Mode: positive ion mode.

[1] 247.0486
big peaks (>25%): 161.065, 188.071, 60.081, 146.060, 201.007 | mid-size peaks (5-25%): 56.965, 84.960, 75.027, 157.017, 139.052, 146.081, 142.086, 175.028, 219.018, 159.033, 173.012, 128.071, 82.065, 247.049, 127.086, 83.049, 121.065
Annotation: Probably not a sample metabolite as such: calcium adduct ion, CaC9H14NO3Na+. Estimated probability 0.53. Retention time: 1.1 min.

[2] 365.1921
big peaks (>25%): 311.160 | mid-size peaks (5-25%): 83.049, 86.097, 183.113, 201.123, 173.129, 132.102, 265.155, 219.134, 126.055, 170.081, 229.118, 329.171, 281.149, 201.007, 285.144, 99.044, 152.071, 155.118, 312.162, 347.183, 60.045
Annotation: Tentative composition C15H29N2O8+. This scan alone may not settle the call. Estimated probability 0.71. Retention time: 1.1 min.
Peaks:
60.045 = C2H6NO+
83.049 = C5H7O+
86.097 = C5H12N+
99.044 = C5H7O2+
126.055 = C6H8NO2+
132.102 = C6H14NO2+
152.071 = C8H10NO2+
155.118 = C8H15N2O+
170.081 = C8H12NO3+
173.129 = C8H17N2O2+
183.113 = C9H15N2O2+
201.123 = C9H17N2O3+
219.134 = C9H19N2O4+
229.118 = C10H17N2O4+
265.155 = C14H21N2O3+
281.149 = C14H21N2O4+ (CH8O4 lost)
285.144 = C13H21N2O5+ (C2H8O3 lost)
311.160 = C15H23N2O5+ (3 H2O lost)
329.171 = C15H25N2O6+ (2 H2O lost)

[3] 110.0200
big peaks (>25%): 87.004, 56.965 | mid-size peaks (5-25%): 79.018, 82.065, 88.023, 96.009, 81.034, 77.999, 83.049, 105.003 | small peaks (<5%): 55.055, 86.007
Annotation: Probably not a sample metabolite as such: magnesium adduct ion, MgC2H4N3O+. This scan alone may not settle the call. Estimated probability 0.89. Retention time: 1.1 min.

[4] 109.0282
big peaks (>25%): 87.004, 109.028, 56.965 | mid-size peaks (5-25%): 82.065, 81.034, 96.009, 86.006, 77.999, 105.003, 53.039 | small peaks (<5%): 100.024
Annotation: Tentative composition C6H5O2+. May be an in-source fragment. Retention time: 1.1 min.

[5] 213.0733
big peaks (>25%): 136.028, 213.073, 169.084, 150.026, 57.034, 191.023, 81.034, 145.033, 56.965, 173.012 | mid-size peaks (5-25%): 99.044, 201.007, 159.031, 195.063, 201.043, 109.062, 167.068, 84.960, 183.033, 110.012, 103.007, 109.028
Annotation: Precursor loses H2O to 195.063, CO2 to 169.084, CH2O2 to 167.068. By mass alone: 99.044 C5H7O2+, 57.034 C3H5O+. Retention time: 1.2 min.

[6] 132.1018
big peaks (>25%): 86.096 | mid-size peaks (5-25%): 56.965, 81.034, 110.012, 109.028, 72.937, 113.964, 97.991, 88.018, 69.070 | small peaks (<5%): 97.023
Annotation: Ion C6H14NO2+, likely [M+H]+ of C6H13NO2; structure open. Estimated probability 0.86. Retention time: 1.2 min.
Candidates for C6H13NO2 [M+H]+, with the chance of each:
Leucine, CC(C)CC(N)C(=O)O: 14%
Isoleucine, CCC(C)C(N)C(=O)O: 4%
Norleucine, CCCCC(N)C(=O)O: 4%
not listed: 78%
Peaks:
69.070 = C5H9+ (CH5NO2 lost)
86.096 = C5H12N+ (CH2O2 lost)

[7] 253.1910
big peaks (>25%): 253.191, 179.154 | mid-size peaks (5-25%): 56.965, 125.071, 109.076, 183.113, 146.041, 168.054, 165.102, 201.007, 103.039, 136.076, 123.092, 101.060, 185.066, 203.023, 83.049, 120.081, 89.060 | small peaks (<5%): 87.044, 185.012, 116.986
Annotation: Tentative composition C14H25N2O2+. This spectrum alone may not be enough to confirm it. Estimated probability 0.65. Retention time: 1.2 min.
Peaks:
83.049 = C5H7O+
87.044 = C4H7O2+
101.060 = C5H9O2+
109.076 = C6H9N2+
120.081 = C8H10N+
123.092 = C7H11N2+
125.071 = C6H9N2O+
136.076 = C8H10NO+
165.102 = C9H13N2O+ (C5H12O lost)
179.154 = C11H19N2+ (C3H6O2 lost)
183.113 = C9H15N2O2+ (C5H10 lost)
253.191 = precursor

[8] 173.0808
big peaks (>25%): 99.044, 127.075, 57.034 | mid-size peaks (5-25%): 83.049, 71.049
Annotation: Tentative composition C8H13O4+. This spectrum alone may not be enough to confirm it. Estimated probability 0.81. Retention time: 1.2 min.
Peaks:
57.034 = C3H5O+
71.049 = C4H7O+
83.049 = C5H7O+ (C3H6O3 lost)
99.044 = C5H7O2+ (C3H6O2 lost)
127.075 = C7H11O2+ (CH2O2 lost)

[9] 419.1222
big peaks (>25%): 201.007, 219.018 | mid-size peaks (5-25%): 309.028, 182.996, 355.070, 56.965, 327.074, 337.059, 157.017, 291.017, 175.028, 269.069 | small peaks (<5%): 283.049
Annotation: Ranked ion formulas (unconfirmed): C15H23N4O8S+, score 0.11. Retention time: 1.2 min.

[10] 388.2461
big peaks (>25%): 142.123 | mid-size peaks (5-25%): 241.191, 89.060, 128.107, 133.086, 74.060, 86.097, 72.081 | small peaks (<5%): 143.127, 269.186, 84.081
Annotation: By mass alone: 142.123 C8H16NO+, 128.107 C7H14NO+, 89.060 C4H9O2+, 86.097 C5H12N+, 74.060 C3H8NO+, 72.081 C4H10N+. Often a marker: 89.060 (polyethylene glycol unit); isomers are possible. Retention time: 1.2 min.

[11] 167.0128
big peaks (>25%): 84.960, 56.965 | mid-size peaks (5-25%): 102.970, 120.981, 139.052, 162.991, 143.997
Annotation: Probably not a sample metabolite as such: calcium adduct ion, CaC5H7N2O2+. Estimated probability 0.75. Retention time: 1.2 min.

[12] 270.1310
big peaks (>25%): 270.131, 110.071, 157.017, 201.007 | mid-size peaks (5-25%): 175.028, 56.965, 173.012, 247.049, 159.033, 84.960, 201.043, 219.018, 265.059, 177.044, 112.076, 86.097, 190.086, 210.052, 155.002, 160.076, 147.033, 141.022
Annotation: By mass alone: 112.076 C6H10NO+, 110.071 C5H8N3+, 86.097 C5H12N+. Often a marker: 110.071 (histidine immonium), 86.097 (leucine or isoleucine immonium); isomers are possible. Retention time: 1.2 min.

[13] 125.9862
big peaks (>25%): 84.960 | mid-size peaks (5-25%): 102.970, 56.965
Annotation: Probably not a sample metabolite as such: calcium adduct ion, CaC3H4NO2+. Estimated probability 0.65. Retention time: 1.2 min.

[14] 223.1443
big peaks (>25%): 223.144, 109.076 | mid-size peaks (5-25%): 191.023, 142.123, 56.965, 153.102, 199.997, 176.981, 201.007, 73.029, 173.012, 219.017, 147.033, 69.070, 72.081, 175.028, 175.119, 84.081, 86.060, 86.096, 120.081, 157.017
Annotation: Tentative composition C12H19N2O2+. Another ion of the same compound would help confirm this. Estimated probability 0.63. Retention time: 1.2 min.
Peaks:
69.070 = C5H9+
72.081 = C4H10N+
73.029 = C3H5O2+
84.081 = C5H10N+
86.060 = C4H8NO+
86.096 = C5H12N+
109.076 = C6H9N2+
120.081 = C8H10N+
142.123 = C8H16NO+ (C4H3NO lost)
153.102 = C8H13N2O+ (C4H6O lost)
223.144 = precursor

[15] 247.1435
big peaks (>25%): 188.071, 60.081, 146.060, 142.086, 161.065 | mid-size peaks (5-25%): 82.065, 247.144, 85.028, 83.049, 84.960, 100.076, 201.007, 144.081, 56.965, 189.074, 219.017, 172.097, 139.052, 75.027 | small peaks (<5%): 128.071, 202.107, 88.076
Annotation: [M]+ of C14H19N2O2; best candidate, uncertain: Hypaphorine, C[N+](C)(C)C(Cc1c[nH]c2ccccc12)C(=O)O. Estimated probability 0.52. Retention time: 1.2 min.
Candidates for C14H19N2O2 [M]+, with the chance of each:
Hypaphorine, C[N+](C)(C)C(Cc1c[nH]c2ccccc12)C(=O)O: 52%
not listed: 48%
Peaks:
60.081 = C3H10N+
82.065 = C5H8N+
83.049 = C5H7O+
85.028 = C4H5O2+
88.076 = C4H10NO+
100.076 = C5H10NO+
128.071 = C6H10NO2+
142.086 = C7H12NO2+
144.081 = C10H10N+
146.060 = C9H8NO+
188.071 = C11H10NO2+ (C3H9N lost)
247.144 = precursor

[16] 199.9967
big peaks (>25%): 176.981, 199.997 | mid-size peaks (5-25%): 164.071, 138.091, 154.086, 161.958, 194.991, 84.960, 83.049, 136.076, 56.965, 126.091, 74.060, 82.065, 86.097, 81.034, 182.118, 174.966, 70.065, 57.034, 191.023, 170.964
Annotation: Probably not a sample metabolite as such: iron adduct ion, FeC2H9N4O2Na+. This scan alone may not settle the call. Estimated probability 0.91. Retention time: 1.2 min.

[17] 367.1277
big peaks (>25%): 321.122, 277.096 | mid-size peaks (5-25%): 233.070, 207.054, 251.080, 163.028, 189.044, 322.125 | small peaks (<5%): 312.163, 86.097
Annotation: Precursor loses CH2O2 to 321.122. Ranked ion formulas (unconfirmed): C12H23N4O7S+, score 0.24. Retention time: 1.2 min.

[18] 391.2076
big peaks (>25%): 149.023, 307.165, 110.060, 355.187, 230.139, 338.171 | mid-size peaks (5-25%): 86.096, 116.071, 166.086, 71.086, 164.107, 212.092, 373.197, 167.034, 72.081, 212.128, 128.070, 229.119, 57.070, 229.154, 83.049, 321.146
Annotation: Ion C17H31N2O8+, likely [M+H]+ of C17H30N2O8; structure open. Class: Carboxylic acids and derivatives. This scan alone may not settle the call. Estimated probability 0.91. Retention time: 1.3 min.
Candidates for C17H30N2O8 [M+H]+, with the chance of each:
CC(C)CC(NCC(=O)C(O)C(O)C(O)CO)C(=O)N1CCCC1C(=O)O (in silico): 13%
not listed: 87%
Peaks:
57.070 = C4H9+
71.086 = C5H11+
72.081 = C4H10N+
83.049 = C5H7O+
86.096 = C5H12N+
110.060 = C6H8NO+
116.071 = C5H10NO2+
128.070 = C6H10NO2+
149.023 = C8H5O3+
164.107 = C10H14NO+
166.086 = C9H12NO2+
167.034 = C8H7O4+
212.092 = C10H14NO4+
212.128 = C11H18NO3+
229.119 = C10H17N2O4+
229.154 = C11H21N2O3+
230.139 = C11H20NO4+
307.165 = C16H23N2O4+ (CH8O4 lost)
355.187 = C17H27N2O6+ (2 H2O lost)
373.197 = C17H29N2O7+ (H2O lost)

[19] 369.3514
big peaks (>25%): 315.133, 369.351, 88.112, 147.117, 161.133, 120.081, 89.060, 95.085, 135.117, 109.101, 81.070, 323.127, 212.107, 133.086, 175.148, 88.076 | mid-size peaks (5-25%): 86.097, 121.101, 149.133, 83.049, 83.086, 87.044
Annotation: By mass alone: 161.133 C12H17+, 149.133 C11H17+, 147.117 C11H15+, 135.117 C10H15+, 121.101 C9H13+, 120.081 C8H10N+, 109.101 C8H13+, 95.085 C7H11+, 89.060 C4H9O2+, 88.112 C5H14N+, 88.076 C4H10NO+, 87.044 C4H7O2+, 86.097 C5H12N+, 83.086 C6H11+, 83.049 C5H7O+, 81.070 C6H9+. Often a marker: 120.081 (phenylalanine immonium), 89.060 (polyethylene glycol unit), 86.097 (leucine or isoleucine immonium); isomers are possible. Retention time: 1.3 min.

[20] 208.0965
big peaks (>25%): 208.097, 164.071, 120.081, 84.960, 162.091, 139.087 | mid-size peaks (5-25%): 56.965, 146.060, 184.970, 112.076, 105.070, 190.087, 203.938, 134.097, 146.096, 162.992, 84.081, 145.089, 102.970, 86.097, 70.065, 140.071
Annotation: Ion C11H14NO3+, likely [M+H]+ of C11H13NO3; structure open. Estimated probability 0.76. Retention time: 1.3 min.
Peaks:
70.065 = C4H8N+
84.081 = C5H10N+
105.070 = C8H9+
112.076 = C6H10NO+ (C5H4O2 lost)
120.081 = C8H10N+ (C3H4O3 lost)
134.097 = C9H12N+ (C2H2O3 lost)
140.071 = C7H10NO2+ (C4H4O lost)
145.089 = C10H11N+•
146.060 = C9H8NO+ (C2H6O2 lost)
146.096 = C10H12N+ (CH2O3 lost)
162.091 = C10H12NO+ (CH2O2 lost)
164.071 = C9H10NO2+ (C2H4O lost)
190.087 = C11H12NO2+ (H2O lost)
208.097 = precursor

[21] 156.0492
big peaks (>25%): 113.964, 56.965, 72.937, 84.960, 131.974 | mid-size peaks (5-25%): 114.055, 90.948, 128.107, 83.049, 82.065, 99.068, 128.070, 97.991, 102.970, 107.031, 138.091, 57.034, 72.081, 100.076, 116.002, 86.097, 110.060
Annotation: By mass alone: 110.060 C6H8NO+, 83.049 C5H7O+, 82.065 C5H8N+, 57.034 C3H5O+. Retention time: 1.3 min.

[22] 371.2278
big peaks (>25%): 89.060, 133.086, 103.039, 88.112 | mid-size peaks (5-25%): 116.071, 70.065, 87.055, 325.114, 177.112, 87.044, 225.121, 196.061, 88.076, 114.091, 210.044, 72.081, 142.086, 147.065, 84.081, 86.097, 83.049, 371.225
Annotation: By mass alone: 142.086 C7H12NO2+, 116.071 C5H10NO2+, 103.039 C4H7O3+, 89.060 C4H9O2+, 88.112 C5H14N+, 88.076 C4H10NO+, 87.055 C3H7N2O+, 87.044 C4H7O2+, 86.097 C5H12N+, 84.081 C5H10N+, 83.049 C5H7O+, 72.081 C4H10N+, 70.065 C4H8N+. Often a marker: 89.060 (polyethylene glycol unit); isomers are possible. Ranked ion formulas (unconfirmed): C17H31N4O5+, score 0.23. Retention time: 1.3 min.

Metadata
Source: Homo sapiens
Acquired on: Q Exactive
Study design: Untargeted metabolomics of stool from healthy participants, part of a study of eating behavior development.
Sample: extract: ethanol-water (9:1); material: stool; clinical group: healthy; method: C18 RP-UHPLC, Q Exactive, positive mode
Title: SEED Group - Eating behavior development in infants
Keywords: Metabolomics
